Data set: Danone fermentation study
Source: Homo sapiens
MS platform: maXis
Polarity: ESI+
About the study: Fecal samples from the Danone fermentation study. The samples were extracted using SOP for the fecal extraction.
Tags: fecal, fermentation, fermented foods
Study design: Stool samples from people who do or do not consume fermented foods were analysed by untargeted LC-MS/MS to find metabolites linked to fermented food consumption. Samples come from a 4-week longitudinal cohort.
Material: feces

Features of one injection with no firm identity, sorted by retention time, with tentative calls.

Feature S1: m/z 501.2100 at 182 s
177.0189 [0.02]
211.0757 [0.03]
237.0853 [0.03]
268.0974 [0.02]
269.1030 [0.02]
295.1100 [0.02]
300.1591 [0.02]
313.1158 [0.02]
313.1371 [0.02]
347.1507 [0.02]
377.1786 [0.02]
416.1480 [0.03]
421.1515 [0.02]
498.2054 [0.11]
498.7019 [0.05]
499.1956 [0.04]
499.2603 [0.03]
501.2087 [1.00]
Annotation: Tentative composition C25H34NaO9+. A better scan would help confirm this.

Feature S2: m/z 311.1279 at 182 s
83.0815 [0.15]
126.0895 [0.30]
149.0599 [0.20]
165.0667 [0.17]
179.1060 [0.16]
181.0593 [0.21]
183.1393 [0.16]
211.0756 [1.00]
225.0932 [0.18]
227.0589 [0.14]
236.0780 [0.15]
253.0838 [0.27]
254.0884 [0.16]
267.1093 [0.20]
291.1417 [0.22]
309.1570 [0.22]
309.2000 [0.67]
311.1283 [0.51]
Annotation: Tentative composition C19H19O4+. Some main peaks are unassigned, so the spectrum may be mixed.

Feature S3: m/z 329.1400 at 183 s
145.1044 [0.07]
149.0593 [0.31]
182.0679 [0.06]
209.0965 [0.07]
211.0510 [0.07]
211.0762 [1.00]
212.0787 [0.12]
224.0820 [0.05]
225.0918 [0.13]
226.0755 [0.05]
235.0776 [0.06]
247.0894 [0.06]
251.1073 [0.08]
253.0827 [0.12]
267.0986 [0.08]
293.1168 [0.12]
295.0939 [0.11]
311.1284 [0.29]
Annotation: Tentative composition C19H21O5+. A better scan would help confirm this.

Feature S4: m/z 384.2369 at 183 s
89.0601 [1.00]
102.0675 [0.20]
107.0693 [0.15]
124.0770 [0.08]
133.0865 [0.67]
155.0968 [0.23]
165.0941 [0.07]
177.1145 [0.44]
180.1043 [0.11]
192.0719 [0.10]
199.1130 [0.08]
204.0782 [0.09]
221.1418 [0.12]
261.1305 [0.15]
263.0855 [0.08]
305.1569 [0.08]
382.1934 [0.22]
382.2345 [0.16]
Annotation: Tentative composition C20H34NO6+. A better scan would help confirm this. Confidence 0.84.
Assigned peaks: 221.1418 C13H19NO2+•; 177.1145 C11H15NO+•; 133.0865 C6H13O3+; 107.0693 C4H11O3+; 89.0601 C4H9O2+

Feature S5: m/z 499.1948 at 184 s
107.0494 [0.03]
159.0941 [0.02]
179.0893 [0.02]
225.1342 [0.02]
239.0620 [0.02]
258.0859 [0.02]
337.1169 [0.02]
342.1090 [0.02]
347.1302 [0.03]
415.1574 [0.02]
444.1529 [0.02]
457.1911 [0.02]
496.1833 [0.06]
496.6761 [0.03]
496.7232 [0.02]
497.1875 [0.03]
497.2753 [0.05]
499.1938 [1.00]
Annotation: Tentative composition C25H32NaO9+. Another ion of the same compound would help confirm this.

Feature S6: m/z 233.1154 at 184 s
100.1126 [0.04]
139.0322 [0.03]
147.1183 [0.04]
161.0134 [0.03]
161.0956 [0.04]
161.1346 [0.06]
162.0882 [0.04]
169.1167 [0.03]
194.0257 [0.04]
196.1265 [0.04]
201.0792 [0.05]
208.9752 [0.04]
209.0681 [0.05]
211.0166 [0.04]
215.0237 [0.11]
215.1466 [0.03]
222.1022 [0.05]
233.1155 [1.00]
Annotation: Tentative composition C12H18NaO3+. A better scan would help confirm this.

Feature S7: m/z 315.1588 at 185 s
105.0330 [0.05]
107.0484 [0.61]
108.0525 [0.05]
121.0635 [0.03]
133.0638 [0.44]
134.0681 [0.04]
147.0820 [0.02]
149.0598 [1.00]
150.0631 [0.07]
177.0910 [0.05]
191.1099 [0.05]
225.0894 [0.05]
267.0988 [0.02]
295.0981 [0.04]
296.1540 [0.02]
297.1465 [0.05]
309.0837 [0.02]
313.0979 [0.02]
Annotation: C19H23O4+; most likely C19H22O4 as [M+H]+. No structure assigned. A better scan would help confirm this. Confidence 0.82.
Assigned peaks: 177.0910 C11H13O2+; 149.0598 C9H9O2+; 133.0638 C9H9O+; 107.0484 C7H7O+; 105.0330 C7H5O+
Structure candidates for C19H22O4 [M+H]+, most likely first: Oc1ccc2cc1-c1cc(ccc1O)CCC(O)CC(O)CC2 0.25; other 0.75

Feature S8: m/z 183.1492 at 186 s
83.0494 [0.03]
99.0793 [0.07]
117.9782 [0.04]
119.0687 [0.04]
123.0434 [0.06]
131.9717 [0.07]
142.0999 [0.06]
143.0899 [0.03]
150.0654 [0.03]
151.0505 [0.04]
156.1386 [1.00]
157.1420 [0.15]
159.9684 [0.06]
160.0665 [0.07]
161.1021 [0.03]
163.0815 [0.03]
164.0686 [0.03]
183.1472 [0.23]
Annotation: C10H19N2O+; most likely C10H18N2O as [M+H]+. No structure assigned. A better scan would help confirm this. Confidence 0.91.
Assigned peaks: 183.1472 C10H19N2O+ (precursor); 156.1386 C9H18NO+ loss of HCN

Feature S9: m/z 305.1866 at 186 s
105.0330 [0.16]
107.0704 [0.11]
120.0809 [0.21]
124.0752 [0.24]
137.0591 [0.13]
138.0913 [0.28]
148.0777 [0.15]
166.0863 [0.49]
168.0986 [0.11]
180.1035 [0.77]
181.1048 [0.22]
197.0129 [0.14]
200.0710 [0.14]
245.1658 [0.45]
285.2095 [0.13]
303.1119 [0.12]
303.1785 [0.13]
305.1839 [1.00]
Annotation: Losses from the precursor: C2H4O2 to 245.1658. Low-mass fragments fit 138.0913 C8H12NO+, 120.0809 C8H10N+, 107.0704 C4H11O3+.

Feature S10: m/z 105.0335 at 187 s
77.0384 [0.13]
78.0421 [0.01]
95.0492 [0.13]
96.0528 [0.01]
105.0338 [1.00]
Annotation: Ion formula C7H5O+; adduct and structure open. A better scan would help confirm this.

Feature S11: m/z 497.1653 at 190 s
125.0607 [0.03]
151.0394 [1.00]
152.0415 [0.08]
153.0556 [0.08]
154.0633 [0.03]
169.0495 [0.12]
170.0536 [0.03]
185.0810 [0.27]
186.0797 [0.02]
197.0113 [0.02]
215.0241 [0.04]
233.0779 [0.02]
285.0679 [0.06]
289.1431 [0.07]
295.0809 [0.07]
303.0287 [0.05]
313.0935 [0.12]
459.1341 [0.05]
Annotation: Tentatively COc1cc(C(=O)OCC2OC(Oc3cc(OC)c(OC)c(OC)c3)C(O)C(O)C2O)ccc1O or a related isomer (C23H28O12, [M+H]+). A better scan would help confirm this. Confidence 0.52.
Assigned peaks: 295.0809 C14H15O7+; 289.1431 C17H21O4+; 185.0810 C9H13O4+; 169.0495 C8H9O4+; 151.0394 C8H7O3+
Structure candidates for C23H28O12 [M+H]+, most likely first: COc1cc(C(=O)OCC2OC(Oc3cc(OC)c(OC)c(OC)c3)C(O)C(O)C2O)ccc1O 0.32; other 0.68

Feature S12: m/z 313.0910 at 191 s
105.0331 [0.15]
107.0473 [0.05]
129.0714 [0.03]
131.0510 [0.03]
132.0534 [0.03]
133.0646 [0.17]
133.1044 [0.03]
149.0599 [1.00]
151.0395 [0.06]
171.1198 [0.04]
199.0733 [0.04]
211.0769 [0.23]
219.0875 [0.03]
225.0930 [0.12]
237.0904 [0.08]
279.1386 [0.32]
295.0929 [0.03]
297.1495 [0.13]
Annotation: Tentative composition C14H17O8+. A better scan would help confirm this. Confidence 0.89.
Assigned peaks: 151.0395 C8H7O3+; 149.0599 C9H9O2+; 133.0646 C9H9O+; 105.0331 C7H5O+

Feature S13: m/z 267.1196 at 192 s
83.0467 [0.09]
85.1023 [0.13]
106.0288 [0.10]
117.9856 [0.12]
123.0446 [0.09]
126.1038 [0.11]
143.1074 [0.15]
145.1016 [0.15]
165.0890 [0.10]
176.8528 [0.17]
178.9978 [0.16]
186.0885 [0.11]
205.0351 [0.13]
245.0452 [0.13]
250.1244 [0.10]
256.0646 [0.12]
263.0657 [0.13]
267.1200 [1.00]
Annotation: Tentative composition C12H20NaO5+. A better scan would help confirm this.

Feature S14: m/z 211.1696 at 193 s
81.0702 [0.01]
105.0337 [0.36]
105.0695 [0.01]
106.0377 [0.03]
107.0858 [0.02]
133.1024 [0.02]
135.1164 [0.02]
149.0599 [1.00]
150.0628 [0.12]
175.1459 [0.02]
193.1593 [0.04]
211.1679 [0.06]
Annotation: Ion formula C13H23O2+; adduct and structure open. A better scan would help confirm this. Some main peaks are unassigned, so the spectrum may be mixed.

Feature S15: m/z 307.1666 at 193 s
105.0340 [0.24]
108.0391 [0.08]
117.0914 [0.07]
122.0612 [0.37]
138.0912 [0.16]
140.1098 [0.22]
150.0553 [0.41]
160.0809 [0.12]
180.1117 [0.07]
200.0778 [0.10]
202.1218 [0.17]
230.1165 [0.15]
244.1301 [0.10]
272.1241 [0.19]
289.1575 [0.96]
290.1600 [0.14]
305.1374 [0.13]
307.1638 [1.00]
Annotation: Tentative composition C16H23N2O4+. A better scan would help confirm this.

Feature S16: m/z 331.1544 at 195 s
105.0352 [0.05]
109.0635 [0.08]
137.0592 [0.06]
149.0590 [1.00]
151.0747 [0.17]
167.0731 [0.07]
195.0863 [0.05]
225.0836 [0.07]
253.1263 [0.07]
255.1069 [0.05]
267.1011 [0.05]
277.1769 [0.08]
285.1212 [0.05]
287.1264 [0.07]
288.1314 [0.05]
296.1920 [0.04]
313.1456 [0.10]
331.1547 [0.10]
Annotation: C19H23O5+; most likely C19H22O5 as [M+H]+. No structure assigned. Confidence 0.78.
Assigned peaks: 331.1547 C19H23O5+ (precursor); 267.1011 C17H15O3+ loss of C2H8O2; 151.0747 C9H11O2+; 149.0590 C9H9O2+; 137.0592 C8H9O2+

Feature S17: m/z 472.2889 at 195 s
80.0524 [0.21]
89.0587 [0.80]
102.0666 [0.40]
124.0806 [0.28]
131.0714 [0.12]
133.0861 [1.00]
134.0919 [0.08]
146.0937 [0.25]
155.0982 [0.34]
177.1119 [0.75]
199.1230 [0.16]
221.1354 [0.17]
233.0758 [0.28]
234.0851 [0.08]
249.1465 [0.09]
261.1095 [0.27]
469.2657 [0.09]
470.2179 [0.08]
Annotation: Tentative composition C24H42NO8+. A better scan would help confirm this. Confidence 0.82.
Assigned peaks: 177.1119 C8H17O4+; 133.0861 C6H13O3+; 89.0587 C4H9O2+

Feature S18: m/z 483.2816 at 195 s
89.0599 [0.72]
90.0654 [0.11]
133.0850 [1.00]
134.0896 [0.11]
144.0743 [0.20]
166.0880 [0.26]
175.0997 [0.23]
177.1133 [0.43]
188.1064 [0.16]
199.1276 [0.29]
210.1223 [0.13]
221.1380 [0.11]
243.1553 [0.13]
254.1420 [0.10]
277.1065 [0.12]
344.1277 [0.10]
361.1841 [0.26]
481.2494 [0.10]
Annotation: Low-mass fragments fit 89.0599 C4H9O2+.

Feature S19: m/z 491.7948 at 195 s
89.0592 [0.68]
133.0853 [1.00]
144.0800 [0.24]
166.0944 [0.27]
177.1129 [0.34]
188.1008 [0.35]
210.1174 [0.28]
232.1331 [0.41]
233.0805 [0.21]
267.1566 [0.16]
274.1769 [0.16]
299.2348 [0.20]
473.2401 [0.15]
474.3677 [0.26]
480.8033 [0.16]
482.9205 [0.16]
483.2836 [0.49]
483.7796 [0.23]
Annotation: Low-mass fragments fit 144.0800 C10H10N+, 89.0592 C4H9O2+.

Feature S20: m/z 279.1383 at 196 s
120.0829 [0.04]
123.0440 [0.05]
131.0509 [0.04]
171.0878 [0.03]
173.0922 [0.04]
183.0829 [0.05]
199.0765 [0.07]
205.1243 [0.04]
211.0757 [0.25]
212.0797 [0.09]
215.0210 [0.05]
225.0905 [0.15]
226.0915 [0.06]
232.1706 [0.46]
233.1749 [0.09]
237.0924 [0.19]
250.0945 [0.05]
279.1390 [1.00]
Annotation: Tentative composition C19H19O2+. A better scan would help confirm this.

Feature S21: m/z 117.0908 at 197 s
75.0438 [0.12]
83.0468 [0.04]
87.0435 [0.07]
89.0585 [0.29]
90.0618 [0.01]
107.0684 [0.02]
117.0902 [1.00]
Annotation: Ion formula C6H13O2+; adduct and structure open. A better scan would help confirm this.

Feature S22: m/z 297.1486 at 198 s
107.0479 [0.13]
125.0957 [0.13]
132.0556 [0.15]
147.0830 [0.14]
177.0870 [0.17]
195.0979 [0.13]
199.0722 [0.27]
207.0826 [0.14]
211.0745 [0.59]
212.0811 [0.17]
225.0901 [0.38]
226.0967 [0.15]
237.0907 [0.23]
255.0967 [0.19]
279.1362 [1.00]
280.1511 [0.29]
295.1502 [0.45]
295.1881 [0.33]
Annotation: Tentative composition C19H21O3+.

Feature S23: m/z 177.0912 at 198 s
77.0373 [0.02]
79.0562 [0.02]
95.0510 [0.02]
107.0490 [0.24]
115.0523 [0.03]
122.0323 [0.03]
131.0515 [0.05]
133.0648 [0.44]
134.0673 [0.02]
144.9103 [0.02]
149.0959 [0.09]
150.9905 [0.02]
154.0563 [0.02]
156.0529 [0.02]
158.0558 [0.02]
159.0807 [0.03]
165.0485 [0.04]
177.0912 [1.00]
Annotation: C11H13O2+; most likely C11H12O2 as [M+H]+. No structure assigned. A better scan would help confirm this. Confidence 0.83.
Assigned peaks: 177.0912 C11H13O2+ (precursor); 159.0807 C11H11O+ loss of H2O; 149.0959 C10H13O+ loss of CO; 133.0648 C9H9O+ loss of C2H4O; 107.0490 C7H7O+ loss of C4H6O

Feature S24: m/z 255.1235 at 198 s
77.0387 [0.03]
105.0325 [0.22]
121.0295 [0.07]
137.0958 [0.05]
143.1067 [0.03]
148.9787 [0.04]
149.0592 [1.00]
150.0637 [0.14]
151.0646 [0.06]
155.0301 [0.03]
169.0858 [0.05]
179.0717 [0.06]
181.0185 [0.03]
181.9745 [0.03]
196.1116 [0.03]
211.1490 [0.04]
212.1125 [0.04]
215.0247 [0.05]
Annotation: C13H19O5+; most likely C13H18O5 as [M+H]+. No structure assigned. A better scan would help confirm this. Confidence 0.75.
Assigned peaks: 169.0858 C9H13O3+ loss of C4H6O2; 149.0592 C9H9O2+; 137.0958 C9H13O+; 105.0325 C7H5O+
Structure candidates for C13H18O5 [M+H]+, most likely first: 2-[2-(2-hydroxyethoxy)ethoxy]ethyl benzoate, O=C(OCCOCCOCCO)c1ccccc1 0.21; CCOC1OC=C(C(=O)OC)C2CC=C(CO)C12 0.03; other 0.76

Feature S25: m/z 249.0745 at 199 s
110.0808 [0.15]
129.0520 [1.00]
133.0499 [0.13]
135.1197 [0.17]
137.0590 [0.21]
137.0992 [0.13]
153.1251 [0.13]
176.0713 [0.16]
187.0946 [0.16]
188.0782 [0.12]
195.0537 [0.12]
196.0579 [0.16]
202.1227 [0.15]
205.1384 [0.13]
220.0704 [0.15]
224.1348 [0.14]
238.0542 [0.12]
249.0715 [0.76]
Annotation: No confident match or formula.
